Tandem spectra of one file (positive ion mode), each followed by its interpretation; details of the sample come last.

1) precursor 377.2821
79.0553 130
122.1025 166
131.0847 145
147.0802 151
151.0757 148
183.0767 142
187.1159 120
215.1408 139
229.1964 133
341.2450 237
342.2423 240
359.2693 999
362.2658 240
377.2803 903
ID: Precursor loses H2O to 359.2693. Ranked ion formulas (unconfirmed): C20H42O4P+ (score 0.68, explains 35%); C22H37N2O3+ (score 0.16, explains 59%). Top candidate: [M+H]+ of C20H41O4P. Under C20H42O4P+: fragments: 359.2693 C20H40O3P+, 183.0767 C6H16O4P+, 147.0802 C10H11O+, 131.0847 C10H11+. It comes off at 4.3 min.

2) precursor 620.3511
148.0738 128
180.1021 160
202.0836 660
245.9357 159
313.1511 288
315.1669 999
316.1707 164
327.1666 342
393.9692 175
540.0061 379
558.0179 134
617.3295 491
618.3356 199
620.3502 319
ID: [M+Na]+ of C33H48N4O6; best candidate, uncertain: Stercobilinogen, CCC1C(=O)NC(Cc2[nH]c(Cc3[nH]c(CC4NC(=O)C(C)C4CC)c(C)c3CCC(=O)O)c(CCC(=O)O)c2C)C1C. The selected precursor is its M+1 isotope peak. It comes off at 4.8 min.

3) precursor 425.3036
81.0694 571 C6H9+
95.0862 390 C7H11+
109.1019 154 C8H13+
123.1197 117
137.1321 137 C10H17+
141.0603 125
165.0917 999 C10H13O2+
167.0691 463 C9H11O3+
176.0861 125
204.9528 143
207.1018 224 C12H15O3+
233.1127 108
243.1671 117
425.3084 163
ID: Tentative composition C26H42NaO3+. This ion alone may not settle the call. It comes off at 8.1 min.

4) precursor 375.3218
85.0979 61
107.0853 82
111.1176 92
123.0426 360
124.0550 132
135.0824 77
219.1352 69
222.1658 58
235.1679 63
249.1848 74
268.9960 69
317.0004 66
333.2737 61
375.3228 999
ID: Precursor loses C3H6 to 333.2737. Fragments with one fitting formula: 107.0853 C8H11+. It comes off at 8.3 min.

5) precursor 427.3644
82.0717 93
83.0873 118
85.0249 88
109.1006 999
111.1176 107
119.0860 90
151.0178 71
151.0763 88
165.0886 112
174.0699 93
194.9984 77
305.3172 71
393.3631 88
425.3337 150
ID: Fragments with one fitting formula: 119.0860 C9H11+, 111.1176 C8H15+, 109.1006 C8H13+. It comes off at 8.4 min.

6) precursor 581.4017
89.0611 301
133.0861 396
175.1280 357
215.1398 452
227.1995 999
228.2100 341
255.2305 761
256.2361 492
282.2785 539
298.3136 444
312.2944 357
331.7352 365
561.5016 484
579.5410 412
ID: Fragments with one fitting formula: 133.0861 C6H13O3+. Commonly read as 133.0861 (polyethylene glycol unit), though other structures fit. It comes off at 9.1 min.

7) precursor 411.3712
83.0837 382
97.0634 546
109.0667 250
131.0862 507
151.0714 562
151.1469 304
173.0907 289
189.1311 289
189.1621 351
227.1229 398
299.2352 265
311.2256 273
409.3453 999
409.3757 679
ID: Fragments with one fitting formula: 131.0862 C10H11+. It comes off at 9.5 min.

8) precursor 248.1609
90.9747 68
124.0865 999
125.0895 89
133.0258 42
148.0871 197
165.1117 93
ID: Ranked ion formulas (unconfirmed): C10H22N3O4+ (score 0.28, explains 79%). It comes off at 10.5 min.

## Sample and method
Source: Homo sapiens
MS platform: maXis
Study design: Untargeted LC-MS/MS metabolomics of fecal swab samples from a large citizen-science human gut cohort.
Material: feces
Clinical group: unhealthy (not otherwise specified)
Extract: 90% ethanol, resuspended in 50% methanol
Project: AmericanGut3K dataset
